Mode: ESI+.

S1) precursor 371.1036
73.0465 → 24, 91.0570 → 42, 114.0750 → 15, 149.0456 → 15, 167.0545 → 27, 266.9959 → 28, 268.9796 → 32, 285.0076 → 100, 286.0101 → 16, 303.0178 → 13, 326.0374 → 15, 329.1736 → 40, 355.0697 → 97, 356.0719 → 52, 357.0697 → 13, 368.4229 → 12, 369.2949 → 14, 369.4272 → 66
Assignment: No confident match or formula. Retention time: 706 s.

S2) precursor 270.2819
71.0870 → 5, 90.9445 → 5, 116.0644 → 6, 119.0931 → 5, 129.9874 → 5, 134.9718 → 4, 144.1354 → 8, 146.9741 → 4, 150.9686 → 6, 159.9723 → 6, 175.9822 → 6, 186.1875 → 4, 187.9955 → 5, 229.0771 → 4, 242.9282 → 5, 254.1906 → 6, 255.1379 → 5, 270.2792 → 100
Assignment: Tentative composition C17H36NO+. Retention time: 702 s.

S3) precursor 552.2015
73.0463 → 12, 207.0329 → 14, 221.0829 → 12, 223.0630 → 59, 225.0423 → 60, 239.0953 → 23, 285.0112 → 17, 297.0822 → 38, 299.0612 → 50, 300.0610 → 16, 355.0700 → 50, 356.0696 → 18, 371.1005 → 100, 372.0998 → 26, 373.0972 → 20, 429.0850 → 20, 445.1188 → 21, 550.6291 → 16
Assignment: Likely siloxane background ion. (p = 0.95). Retention time: 680 s.

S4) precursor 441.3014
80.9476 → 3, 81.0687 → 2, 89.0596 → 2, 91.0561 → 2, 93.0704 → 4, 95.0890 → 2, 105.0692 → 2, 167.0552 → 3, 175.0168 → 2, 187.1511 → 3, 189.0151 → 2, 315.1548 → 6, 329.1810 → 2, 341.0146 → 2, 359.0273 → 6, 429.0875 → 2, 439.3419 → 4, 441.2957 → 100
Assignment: Tentative composition C26H42NaO4+. Retention time: 679 s.

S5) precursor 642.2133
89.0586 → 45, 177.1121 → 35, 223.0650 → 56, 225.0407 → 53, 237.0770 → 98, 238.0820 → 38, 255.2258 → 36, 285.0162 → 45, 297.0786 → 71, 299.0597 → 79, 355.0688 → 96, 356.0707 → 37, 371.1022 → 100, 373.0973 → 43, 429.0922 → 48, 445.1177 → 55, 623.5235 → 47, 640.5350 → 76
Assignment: Small ions: 89.0586 C4H9O2+. Retention time: 684 s.

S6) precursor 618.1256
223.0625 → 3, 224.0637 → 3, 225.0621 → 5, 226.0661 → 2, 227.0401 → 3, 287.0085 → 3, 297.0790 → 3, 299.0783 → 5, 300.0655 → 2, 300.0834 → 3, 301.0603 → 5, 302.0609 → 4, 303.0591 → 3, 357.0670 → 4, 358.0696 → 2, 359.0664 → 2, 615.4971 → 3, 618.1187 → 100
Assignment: No confident match or formula. Retention time: 677 s.

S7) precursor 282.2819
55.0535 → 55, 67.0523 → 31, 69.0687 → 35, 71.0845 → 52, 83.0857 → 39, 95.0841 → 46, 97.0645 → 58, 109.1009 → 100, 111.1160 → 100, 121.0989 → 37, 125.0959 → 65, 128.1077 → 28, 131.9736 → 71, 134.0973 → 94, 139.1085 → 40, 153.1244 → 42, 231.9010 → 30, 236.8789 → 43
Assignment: Candidate ion formulas, none certain: C18H36NO+ (score 0.69, explains 63%). Top candidate: [M+H]+ of C18H35NO. Under C18H36NO+: peaks explained: 128.1077 C7H14NO+, 125.0959 C8H13O+, 111.1160 C8H15+, 109.1009 C8H13+, 97.0645 C6H9O+, 83.0857 C6H11+, 71.0845 C5H11+, 69.0687 C5H9+, 55.0535 C4H7+. Retention time: 673 s.

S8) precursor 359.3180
57.0690 → 23 [C4H9+], 71.0851 → 19 [C5H11+], 81.0701 → 16 [C6H9+], 83.0841 → 14, 85.1037 → 12, 95.0867 → 25, 105.0702 → 100 [C8H9+], 109.1019 → 12 [C8H13+], 111.1164 → 19 [C8H15+], 113.1324 → 8 [C8H17+], 122.0947 → 23, 123.1153 → 10, 137.1331 → 11 [C10H17+], 267.2659 → 23, 285.2817 → 19, 341.3026 → 60 [C21H41O3+ (H2O lost)], 342.3049 → 36, 357.2679 → 8
Assignment: Probably MG 18:0, C21H42O4, as [M+H]+. (p = 0.75). Retention time: 690 s.

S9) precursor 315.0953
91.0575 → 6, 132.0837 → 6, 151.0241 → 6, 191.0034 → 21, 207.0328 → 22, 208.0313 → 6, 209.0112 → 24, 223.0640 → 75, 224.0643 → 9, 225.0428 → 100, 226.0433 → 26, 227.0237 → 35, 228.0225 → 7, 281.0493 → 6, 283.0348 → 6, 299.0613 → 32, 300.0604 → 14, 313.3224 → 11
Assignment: Likely siloxane background ion. (p = 0.95). Retention time: 670 s.

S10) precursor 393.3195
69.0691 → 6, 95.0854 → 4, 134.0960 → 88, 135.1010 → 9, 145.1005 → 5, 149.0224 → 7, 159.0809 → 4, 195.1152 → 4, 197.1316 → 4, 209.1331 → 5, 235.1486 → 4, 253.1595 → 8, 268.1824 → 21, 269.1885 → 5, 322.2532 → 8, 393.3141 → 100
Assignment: The ion is C28H41O+. A better scan would help confirm this. Retention time: 708 s.

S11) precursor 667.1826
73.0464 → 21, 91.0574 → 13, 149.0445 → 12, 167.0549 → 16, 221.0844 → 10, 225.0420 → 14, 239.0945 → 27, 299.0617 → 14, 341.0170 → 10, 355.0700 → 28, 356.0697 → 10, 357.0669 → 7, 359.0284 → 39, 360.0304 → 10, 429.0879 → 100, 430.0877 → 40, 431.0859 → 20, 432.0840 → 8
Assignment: Likely siloxane background ion. (p = 0.95). Retention time: 668 s.

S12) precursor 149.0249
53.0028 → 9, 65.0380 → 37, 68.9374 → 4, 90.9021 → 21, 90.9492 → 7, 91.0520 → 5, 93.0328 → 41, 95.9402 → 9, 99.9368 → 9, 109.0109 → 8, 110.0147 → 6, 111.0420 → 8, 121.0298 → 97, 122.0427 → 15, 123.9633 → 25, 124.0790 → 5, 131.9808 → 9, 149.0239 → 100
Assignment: The ion is C8H5O3+. Retention time: 663 s.

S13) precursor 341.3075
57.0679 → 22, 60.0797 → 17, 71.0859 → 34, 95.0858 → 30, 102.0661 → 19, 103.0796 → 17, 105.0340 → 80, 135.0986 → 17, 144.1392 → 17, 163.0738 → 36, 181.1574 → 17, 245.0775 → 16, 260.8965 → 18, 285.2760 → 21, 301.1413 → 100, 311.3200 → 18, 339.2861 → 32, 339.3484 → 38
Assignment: Tentative composition C21H41O3+. Retention time: 694 s.

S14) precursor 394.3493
106.0646 → 3 [C7H8N+], 134.0960 → 70 [C9H12N+], 135.0992 → 7, 322.2522 → 6 [C23H32N+ (C5H12 lost)], 394.3465 → 100 [precursor]
Assignment: Tentatively DODPA, CC(C)(C)CC(C)(C)c1ccc(Nc2ccc(C(C)(C)CC(C)(C)C)cc2)cc1 (C28H43N, [M+H]+). (p = 0.53). Retention time: 691 s.
Ranked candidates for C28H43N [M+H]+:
- DODPA, CC(C)(C)CC(C)(C)c1ccc(Nc2ccc(C(C)(C)CC(C)(C)C)cc2)cc1 53%
- CCCCCC(C)(C)c1ccc(Nc2ccc(C(C)(C)CCCCC)cc2)cc1 11%
- CCCC(C)C(C)(C)c1ccc(Nc2ccc(C(C)(C)C(C)CCC)cc2)cc1 7%
- CCC(C)(C)C(C)(C)c1ccc(Nc2ccc(C(C)(C)C(C)(C)CC)cc2)cc1 3%
- not listed 26%

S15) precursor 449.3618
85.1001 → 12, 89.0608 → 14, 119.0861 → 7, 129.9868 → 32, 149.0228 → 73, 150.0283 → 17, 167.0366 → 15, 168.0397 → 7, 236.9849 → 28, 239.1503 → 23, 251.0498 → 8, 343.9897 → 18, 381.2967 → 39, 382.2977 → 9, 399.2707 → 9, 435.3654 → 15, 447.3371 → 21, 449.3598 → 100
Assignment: Neutral losses: C5H8 to 381.2967. Small ions: 119.0861 C9H11+, 85.1001 C6H13+. Retention time: 712 s.

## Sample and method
Mass spectrometer: Xevo G2 Q-Tof
Study design: Saprobic Stachybotrys fungi isolated from semi-arid regions of Brazil were cultured with different additives, likely to induce spirolactam/spirolactone metabolites. Each treatment has a matching blank (medium) sample.
Run type: medium control
Title: Stachybotrys at
